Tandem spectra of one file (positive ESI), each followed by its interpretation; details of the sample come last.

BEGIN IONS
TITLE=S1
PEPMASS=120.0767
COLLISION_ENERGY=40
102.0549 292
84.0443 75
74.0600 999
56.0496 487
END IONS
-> By mass alone: 74.0600 C3H8NO+, 56.0496 C3H6N+. Tentative formulas, best first: C3H10N3O2+ (70% of fragment height). Top candidate: [M+H]+ of C3H9N3O2. The spectrum may be mixed. Retention time: 8.4 min.

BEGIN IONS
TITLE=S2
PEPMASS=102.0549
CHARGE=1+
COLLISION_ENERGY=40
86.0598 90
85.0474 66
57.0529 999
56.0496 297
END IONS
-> C4H8NO2+; most likely C4H7NO2 as [M+H]+. No structure assigned. Much of the strong signal is not assigned to this ion. Retention time: 8.4 min.

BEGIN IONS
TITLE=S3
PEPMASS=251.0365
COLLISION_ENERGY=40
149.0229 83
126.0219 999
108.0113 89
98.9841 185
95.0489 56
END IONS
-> Composition C4H15N2O6S2+; not identified further. A better scan would help confirm this. Estimated probability 0.97. Retention time: 8.4 min.
Assigned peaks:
108.0113 C2H6NO2S+ (C2H9NO4S lost)
126.0219 C2H8NO3S+ (C2H7NO3S lost)

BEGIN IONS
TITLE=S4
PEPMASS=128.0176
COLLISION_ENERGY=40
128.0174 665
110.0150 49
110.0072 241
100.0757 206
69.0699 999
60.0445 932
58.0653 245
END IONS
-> Not annotated. The spectrum may be mixed. Retention time: 8.4 min.

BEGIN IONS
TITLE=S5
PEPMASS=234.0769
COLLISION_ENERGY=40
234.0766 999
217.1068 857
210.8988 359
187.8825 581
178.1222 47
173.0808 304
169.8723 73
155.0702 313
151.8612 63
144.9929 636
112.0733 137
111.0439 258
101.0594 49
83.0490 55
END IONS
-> C7H17NNaO4S+; most likely C7H17NO4S as [M+Na]+. No structure assigned. The spectrum may be mixed. Retention time: 8.4 min.

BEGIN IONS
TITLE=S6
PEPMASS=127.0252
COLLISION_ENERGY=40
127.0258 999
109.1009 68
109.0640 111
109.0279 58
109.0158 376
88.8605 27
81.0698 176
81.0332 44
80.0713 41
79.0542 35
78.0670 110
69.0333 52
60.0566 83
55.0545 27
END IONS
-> Composition C2H8NO3S+; not identified further. What was isolated is the M+1 isotope of that ion. The spectrum may be mixed. Retention time: 8.4 min.

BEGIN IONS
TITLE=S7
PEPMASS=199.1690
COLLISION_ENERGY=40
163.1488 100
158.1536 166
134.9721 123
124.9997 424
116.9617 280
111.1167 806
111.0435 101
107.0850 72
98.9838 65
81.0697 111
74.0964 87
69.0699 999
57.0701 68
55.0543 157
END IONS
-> C12H23O2+; most likely C12H22O2 as [M+H]+. No structure assigned. Estimated probability 0.83. The spectrum may be mixed. Retention time: 8.4 min.
Assigned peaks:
55.0543 C4H7+ (C8H16O2 lost)
57.0701 C4H9+ (C8H14O2 lost)
69.0699 C5H9+ (C7H14O2 lost)
81.0697 C6H9+ (C6H14O2 lost)
107.0850 C8H11+ (C4H12O2 lost)
111.1167 C8H15+ (C4H8O2 lost)
163.1488 C12H19+ (2 H2O lost)

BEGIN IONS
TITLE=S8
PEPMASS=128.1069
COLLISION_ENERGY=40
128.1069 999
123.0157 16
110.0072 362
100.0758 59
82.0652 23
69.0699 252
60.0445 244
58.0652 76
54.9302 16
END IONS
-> Composition C7H14NO+; not identified further. Estimated probability 1.00. The spectrum may be mixed. Retention time: 8.4 min.
Candidates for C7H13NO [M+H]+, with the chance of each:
N-cyclopentylacetamide, CC(=O)NC1CCCC1, p=0.16
2,4,4-trimethyl-5,6-dihydro-1,3-oxazine, CC1=NC(C)(C)CCO1, p=0.04
none of these, p=0.80
Assigned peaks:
58.0652 C3H8N+ (C4H6O lost)
60.0445 C2H6NO+ (C5H8 lost)
69.0699 C5H9+ (C2H5NO lost)
82.0652 C5H8N+ (C2H6O lost)
100.0758 C5H10NO+ (C2H4 lost)
128.1069 C7H14NO+ (precursor)

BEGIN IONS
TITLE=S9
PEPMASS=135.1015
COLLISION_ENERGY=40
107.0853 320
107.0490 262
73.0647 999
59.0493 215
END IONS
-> C6H15O3+; most likely C6H14O3 as [M+H]+. No structure assigned. Likely class: Organooxygen compounds. Estimated probability 0.71. Retention time: 8.4 min.
Candidates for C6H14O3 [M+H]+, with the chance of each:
Diglyme, COCCOCCOC, p=0.30
1,2,6-Hexanetriol, OCCCCC(O)CO, p=0.17
2-(2-Ethoxyethoxy)ethanol, CCOCCOCCO, p=0.11
none of these, p=0.42
Assigned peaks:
59.0493 C3H7O+ (C3H8O2 lost)
73.0647 C4H9O+ (C2H6O2 lost)

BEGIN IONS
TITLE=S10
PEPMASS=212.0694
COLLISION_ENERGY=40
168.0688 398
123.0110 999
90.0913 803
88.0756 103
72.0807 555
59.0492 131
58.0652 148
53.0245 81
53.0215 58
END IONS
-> By mass alone: 90.0913 C4H12NO+, 88.0756 C4H10NO+, 72.0807 C4H10N+, 59.0492 C3H7O+, 58.0652 C3H8N+. Tentative formulas, best first: C5H14N3O4S+ (89% of fragment height). The spectrum may be mixed. Retention time: 8.4 min.

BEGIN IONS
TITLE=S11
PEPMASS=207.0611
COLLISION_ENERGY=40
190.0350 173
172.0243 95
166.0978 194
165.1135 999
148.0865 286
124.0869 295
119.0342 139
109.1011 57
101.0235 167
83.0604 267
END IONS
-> Tentative composition C6H11N2O6+. Much of the strong signal is not assigned to this ion. Retention time: 8.4 min.

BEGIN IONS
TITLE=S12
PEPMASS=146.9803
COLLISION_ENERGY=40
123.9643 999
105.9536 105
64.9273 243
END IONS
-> Probably not a sample metabolite as such: magnesium adduct ion, MgC2H4N2O2Cl+. Estimated probability 0.69. Retention time: 8.4 min.

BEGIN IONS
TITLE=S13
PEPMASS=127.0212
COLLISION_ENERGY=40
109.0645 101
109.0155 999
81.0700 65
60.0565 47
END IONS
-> No confident match or formula. The spectrum may be mixed. Retention time: 8.4 min.

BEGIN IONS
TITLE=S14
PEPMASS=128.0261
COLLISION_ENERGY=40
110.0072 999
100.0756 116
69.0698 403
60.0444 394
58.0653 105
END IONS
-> Unassigned. The spectrum may be mixed. Retention time: 8.4 min.

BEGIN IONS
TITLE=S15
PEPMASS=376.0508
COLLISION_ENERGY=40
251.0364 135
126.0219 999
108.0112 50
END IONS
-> Tentative formulas, best first: C17H15ClN3O3S+ (77% of fragment height). Retention time: 8.4 min.

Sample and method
MS platform: Thermo Q Exactive HF-X Orbitrap
This injection: run type: pooled QC; method: data-dependent MS/MS, positive mode; material: Brain; chromatography: HILIC; SeQuant ZIC- pHILIC (150 x 2.1mm,5um)
Data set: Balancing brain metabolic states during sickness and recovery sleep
